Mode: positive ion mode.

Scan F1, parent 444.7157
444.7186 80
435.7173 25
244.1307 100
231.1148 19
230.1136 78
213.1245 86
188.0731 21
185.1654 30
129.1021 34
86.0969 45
Fragments with one fitting formula: 129.1021 C6H13N2O+, 86.0969 C5H12N+. No formula scored well. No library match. RT 1.8 min.

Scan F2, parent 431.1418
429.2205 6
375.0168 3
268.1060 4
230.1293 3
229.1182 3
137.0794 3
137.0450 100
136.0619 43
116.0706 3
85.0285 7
Fragments with one fitting formula: 136.0619 C5H6N5+, 85.0285 C4H5O2+. Ranked ion formulas (unconfirmed): C17H19N8O6+ (71% of fragment height). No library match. RT 1.6 min.

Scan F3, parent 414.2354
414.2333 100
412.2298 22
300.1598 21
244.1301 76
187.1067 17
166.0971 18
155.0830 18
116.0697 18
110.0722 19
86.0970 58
Fragments with one fitting formula: 166.0971 C8H12N3O+, 86.0970 C5H12N+. No formula scored well. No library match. RT 1.8 min.

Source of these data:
Sample origin: Mus musculus
Instrument: maXis
Study: CalTech murine model autism study
Tags: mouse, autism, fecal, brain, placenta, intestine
